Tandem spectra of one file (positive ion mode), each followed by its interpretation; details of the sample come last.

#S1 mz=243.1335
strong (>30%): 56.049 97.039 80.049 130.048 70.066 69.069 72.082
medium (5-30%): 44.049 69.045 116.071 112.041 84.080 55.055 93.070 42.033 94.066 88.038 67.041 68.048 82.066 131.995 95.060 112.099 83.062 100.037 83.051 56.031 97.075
Best ion formula, uncertain: C11H19N2O4+. tR 1.4 min.
Fragment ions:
- 42.033 C2H4N+
- 44.049 C2H6N+
- 55.055 C4H7+
- 56.049 C3H6N+
- 69.045 C3H5N2+
- 69.069 C5H9+
- 72.082 C4H10N+
- 80.049 C5H6N+
- 84.080 C5H10N+
- 88.038 C3H6NO2+
- 93.070 C7H9+
- 94.066 C6H8N+
- 95.060 C5H7N2+
- 97.039 C4H5N2O+
- 97.075 C5H9N2+
- 116.071 C5H10NO2+

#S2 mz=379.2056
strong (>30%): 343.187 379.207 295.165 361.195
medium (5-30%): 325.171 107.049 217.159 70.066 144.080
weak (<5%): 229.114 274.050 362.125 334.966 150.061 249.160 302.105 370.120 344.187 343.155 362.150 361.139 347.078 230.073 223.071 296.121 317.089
C16H31N2O8+; most likely C16H30N2O8 as [M+H]+. No structure assigned. Likely class: Carboxylic acids and derivatives. This scan alone may not settle the call. tR 1.4 min.
Ranked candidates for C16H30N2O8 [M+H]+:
- CC(C)C(NC(=O)C(NCC(=O)C(O)C(O)C(O)CO)C(C)C)C(=O)O (in silico) (14%)
- CC(C)C(NC(=O)C(NCC1(O)OCC(O)C(O)C1O)C(C)C)C(=O)O (in silico) (4%)
- something else (82%)
Fragment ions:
- 70.066 C4H8N+
- 107.049 C7H7O+
- 144.080 C10H10N+
- 217.159 C15H21O+
- 295.165 C15H23N2O4+ loss of CH8O4
- 343.187 C16H27N2O6+ loss of 2 H2O
- 361.195 C16H29N2O7+ loss of H2O
- 379.207 precursor

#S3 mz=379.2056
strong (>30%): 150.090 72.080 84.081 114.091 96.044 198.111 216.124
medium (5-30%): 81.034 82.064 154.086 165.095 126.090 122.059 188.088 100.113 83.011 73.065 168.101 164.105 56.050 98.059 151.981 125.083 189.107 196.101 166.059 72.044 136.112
C16H31N2O8+; most likely C16H30N2O8 as [M+H]+. No structure assigned. Likely class: Carboxylic acids and derivatives. This scan alone may not settle the call. tR 1.4 min.
Ranked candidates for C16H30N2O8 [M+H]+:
- CC(C)C(NC(=O)C(NCC(=O)C(O)C(O)C(O)CO)C(C)C)C(=O)O (in silico) (14%)
- CC(C)C(NC(=O)C(NCC1(O)OCC(O)C(O)C1O)C(C)C)C(=O)O (in silico) (4%)
- something else (82%)
Fragment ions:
- 56.050 C3H6N+
- 72.044 C3H6NO+
- 72.080 C4H10N+
- 73.065 C4H9O+
- 81.034 C5H5O+
- 84.081 C5H10N+
- 96.044 C5H6NO+
- 98.059 C5H8NO+
- 114.091 C6H12NO+
- 122.059 C7H8NO+
- 126.090 C7H12NO+
- 136.112 C9H14N+
- 150.090 C9H12NO+
- 154.086 C8H12NO2+
- 168.101 C9H14NO2+
- 198.111 C10H16NO3+
- 216.124 C10H18NO4+

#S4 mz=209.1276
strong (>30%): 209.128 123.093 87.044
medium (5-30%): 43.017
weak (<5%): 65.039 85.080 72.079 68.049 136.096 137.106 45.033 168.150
Ion formula C11H17N2O2+; adduct and structure open. tR 1.4 min.

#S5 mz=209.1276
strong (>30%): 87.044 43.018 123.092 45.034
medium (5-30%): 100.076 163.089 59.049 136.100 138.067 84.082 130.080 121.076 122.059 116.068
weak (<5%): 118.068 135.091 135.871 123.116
Ion formula C11H17N2O2+; adduct and structure open. This scan alone may not settle the call. tR 1.4 min.
Fragment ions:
- 43.018 C2H3O+
- 45.034 C2H5O+
- 59.049 C3H7O+
- 87.044 C4H7O2+
- 100.076 C5H10NO+
- 121.076 C7H9N2+ loss of C4H8O2
- 122.059 C7H8NO+ loss of C4H9NO
- 123.092 C7H11N2+ loss of C4H6O2
- 135.091 C8H11N2+ loss of C3H6O2

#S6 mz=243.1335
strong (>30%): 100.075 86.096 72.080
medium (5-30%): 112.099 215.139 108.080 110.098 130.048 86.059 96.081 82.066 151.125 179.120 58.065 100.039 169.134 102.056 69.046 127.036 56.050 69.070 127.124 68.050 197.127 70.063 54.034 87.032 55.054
C11H19N2O4+; most likely C11H18N2O4 as [M+H]+. No structure assigned. tR 1.4 min.
Fragment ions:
- 54.034 C3H4N+
- 55.054 C4H7+
- 56.050 C3H6N+
- 58.065 C3H8N+
- 68.050 C4H6N+
- 69.070 C5H9+
- 72.080 C4H10N+
- 82.066 C5H8N+
- 86.059 C4H8NO+
- 86.096 C5H12N+
- 96.081 C6H10N+
- 100.039 C4H6NO2+
- 100.075 C5H10NO+
- 108.080 C7H10N+
- 169.134 C9H17N2O+ loss of C2H2O3
- 197.127 C10H17N2O2+ loss of CH2O2
- 215.139 C10H19N2O3+ loss of CO

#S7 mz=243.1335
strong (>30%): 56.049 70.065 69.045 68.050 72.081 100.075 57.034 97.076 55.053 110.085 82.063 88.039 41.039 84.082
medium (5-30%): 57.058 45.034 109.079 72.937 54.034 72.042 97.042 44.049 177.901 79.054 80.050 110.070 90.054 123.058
Best ion formula, uncertain: C11H19N2O4+. tR 1.4 min.
Ranked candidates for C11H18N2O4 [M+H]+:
- 4-ethyl-6-(morpholin-4-ylmethyl)morpholine-2,3-dione, CCN1CC(CN2CCOCC2)OC(=O)C1=O (38%)
- something else (62%)
Fragment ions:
- 41.039 C3H5+
- 44.049 C2H6N+
- 45.034 C2H5O+
- 54.034 C3H4N+
- 56.049 C3H6N+
- 57.034 C3H5O+
- 68.050 C4H6N+
- 69.045 C3H5N2+
- 70.065 C4H8N+
- 72.081 C4H10N+
- 79.054 C6H7+
- 80.050 C5H6N+
- 88.039 C3H6NO2+
- 90.054 C3H8NO2+
- 97.076 C5H9N2+
- 100.075 C5H10NO+

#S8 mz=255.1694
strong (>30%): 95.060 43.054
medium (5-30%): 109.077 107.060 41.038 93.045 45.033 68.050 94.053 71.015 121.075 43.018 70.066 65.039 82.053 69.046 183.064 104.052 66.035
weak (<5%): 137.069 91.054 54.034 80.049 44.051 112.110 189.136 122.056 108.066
Ion formula C13H23N2O3+; adduct and structure open. This scan alone may not settle the call. tR 1.4 min.
Fragment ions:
- 41.038 C3H5+
- 43.018 C2H3O+
- 43.054 C3H7+
- 45.033 C2H5O+
- 54.034 C3H4N+
- 65.039 C5H5+
- 68.050 C4H6N+
- 69.046 C3H5N2+
- 80.049 C5H6N+
- 91.054 C7H7+
- 93.045 C5H5N2+
- 95.060 C5H7N2+
- 107.060 C6H7N2+
- 109.077 C6H9N2+
- 121.075 C7H9N2+

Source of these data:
Source: Penicillium atrosanguineum
Acquired on: 6545 Q-TOF LC/MS
Preparation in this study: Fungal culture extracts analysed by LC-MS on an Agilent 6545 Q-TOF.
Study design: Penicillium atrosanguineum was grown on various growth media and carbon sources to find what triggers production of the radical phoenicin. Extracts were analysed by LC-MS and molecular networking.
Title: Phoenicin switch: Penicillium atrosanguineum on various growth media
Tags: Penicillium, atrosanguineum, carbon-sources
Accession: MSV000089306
